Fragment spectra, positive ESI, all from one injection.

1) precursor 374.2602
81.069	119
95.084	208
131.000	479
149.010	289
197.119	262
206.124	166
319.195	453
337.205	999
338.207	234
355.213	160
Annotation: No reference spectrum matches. No formula scored well. Small ions: 81.069 C6H9+. tR 7.6 min.

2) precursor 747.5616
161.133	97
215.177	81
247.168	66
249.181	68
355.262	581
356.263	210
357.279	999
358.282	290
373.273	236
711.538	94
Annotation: Ion formula probably C48H75O6+. This ion alone may not settle the call. tR 8.2 min.

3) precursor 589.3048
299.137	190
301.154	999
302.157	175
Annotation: [M+H]+ of C33H40N4O6; a weak lead is CCC1=C(C)C(=O)NC1=Cc1[nH]c(Cc2[nH]c(CC3=NC(=O)C(C)=C3CC)c(CCC(=O)O)c2C)c(C)c1CCC(=O)O or something close to it. Likely class: Tetrapyrroles and derivatives. tR 9.1 min.
Structure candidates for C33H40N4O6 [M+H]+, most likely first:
  CCC1=C(C)C(=Cc2[nH]c(Cc3[nH]c(C=C4NC(=O)C(CC)=C4C)c(C)c3CCC(=O)O)c(CCC(=O)O)c2C)NC1=O 25%
  CCC1=C(C)C(=Cc2[nH]c(Cc3[nH]c(C=C4NC(=O)C(C)=C4CC)c(C)c3CCC(=O)O)c(CCC(=O)O)c2C)NC1=O 20%
  CCC1=C(C)C(=O)N=C1Cc1[nH]c(Cc2[nH]c(CC3=NC(=O)C(C)=C3CC)c(C)c2CCC(=O)O)c(CCC(=O)O)c1C 6%
  CCC1=C(C)C(=O)NC1=Cc1[nH]c(Cc2[nH]c(CC3=NC(=O)C(C)=C3CC)c(CCC(=O)O)c2C)c(C)c1CCC(=O)O 4%
  other 45%

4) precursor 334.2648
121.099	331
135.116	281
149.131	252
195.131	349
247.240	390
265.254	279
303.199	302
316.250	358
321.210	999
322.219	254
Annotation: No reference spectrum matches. No formula scored well. Losses from the precursor: H2O to 316.250. tR 8.1 min.

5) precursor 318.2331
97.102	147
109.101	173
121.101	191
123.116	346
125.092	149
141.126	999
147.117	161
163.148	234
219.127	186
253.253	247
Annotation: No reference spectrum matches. No formula scored well. tR 7.4 min.

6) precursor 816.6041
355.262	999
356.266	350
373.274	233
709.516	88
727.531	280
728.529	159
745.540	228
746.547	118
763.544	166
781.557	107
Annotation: Ion formula probably C48H82NO9+. tR 7.5 min.

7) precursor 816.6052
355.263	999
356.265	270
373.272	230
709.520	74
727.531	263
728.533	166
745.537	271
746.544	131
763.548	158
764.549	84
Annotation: Ion formula probably C48H82NO9+. tR 7.4 min.

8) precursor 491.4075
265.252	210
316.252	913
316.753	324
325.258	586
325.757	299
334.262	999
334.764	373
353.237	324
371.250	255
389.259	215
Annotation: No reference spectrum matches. No formula scored well. tR 8.1 min.

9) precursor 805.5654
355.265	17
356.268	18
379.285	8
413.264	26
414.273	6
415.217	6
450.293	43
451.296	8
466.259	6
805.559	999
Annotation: [M+Na]+ of C48H78O8; a weak lead is CC(CCC(=O)O)C1CCC2C3C(O)CC4CC(OC(=O)CCC(C)C5CCC6C7C(O)CC8CC(O)CCC8(C)C7CC(O)C56C)CCC4(C)C3CCC12C or something close to it. This ion alone may not settle the call. tR 8.1 min.

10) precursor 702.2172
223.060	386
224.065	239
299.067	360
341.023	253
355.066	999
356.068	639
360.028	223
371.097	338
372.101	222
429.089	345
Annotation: Reads as siloxane background ion. tR 9.5 min.

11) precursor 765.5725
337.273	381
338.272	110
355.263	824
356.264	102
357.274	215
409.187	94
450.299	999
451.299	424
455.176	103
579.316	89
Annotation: Ion formula probably C48H77O7+. A better scan would help confirm this. tR 8.1 min.

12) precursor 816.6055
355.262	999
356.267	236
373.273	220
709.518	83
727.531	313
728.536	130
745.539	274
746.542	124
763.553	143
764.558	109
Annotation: Ion formula probably C48H82NO9+. tR 7.4 min.

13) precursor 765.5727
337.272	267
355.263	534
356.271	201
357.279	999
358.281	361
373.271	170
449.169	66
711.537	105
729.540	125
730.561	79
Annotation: Ion formula probably C48H77O7+. A better scan would help confirm this. tR 8.2 min.

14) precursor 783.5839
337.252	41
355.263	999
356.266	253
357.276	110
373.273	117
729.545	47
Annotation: [M+H]+ of C48H78O8; a weak lead is CC(CCC(=O)O)C1CCC2C3C(O)CC4CC(OC(=O)CCC(C)C5CCC6C7C(O)CC8CC(O)CCC8(C)C7CC(O)C56C)CCC4(C)C3CCC12C or something close to it. tR 8.0 min.
Structure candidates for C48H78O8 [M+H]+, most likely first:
  CC(CCC(=O)O)C1CCC2C3C(O)CC4CC(OC(=O)CCC(C)C5CCC6C7C(O)CC8CC(O)CCC8(C)C7CC(O)C56C)CCC4(C)C3CCC12C 30%
  CC(CCC(=O)OC1CCC2(C)C(C1)CC(O)C1C2CC(O)C2(C)C(C(C)CCC(=O)O)CCC12)C1CCC2C3CCC4CC(O)CCC4(C)C3CC(O)C12C 12%
  CC(CCC(=O)OC1CCC2(C)C(C1)CC(O)C1C2CC(O)C2(C)C(C(C)CCC(=O)O)CCC12)C1CCC2C3C(O)CC4CC(O)CCC4(C)C3CCC12C 7%
  other 51%

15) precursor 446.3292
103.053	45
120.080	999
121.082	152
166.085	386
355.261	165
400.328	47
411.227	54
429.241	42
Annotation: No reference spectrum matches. No formula scored well. Losses from the precursor: C3H9NO2 to 355.261. Small ions: 120.080 C8H10N+. Possible markers: 120.080 (phenylalanine immonium). tR 7.4 min.

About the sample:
Organism: Homo sapiens
Instrument: maXis
Preparation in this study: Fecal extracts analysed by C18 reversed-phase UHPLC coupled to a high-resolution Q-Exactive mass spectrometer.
Material: feces
Clinical group: Crohn's disease
Project: IBD Severity Part 2 Human Samples
Keywords: Human, IBD, Fecal, Serum
Accession: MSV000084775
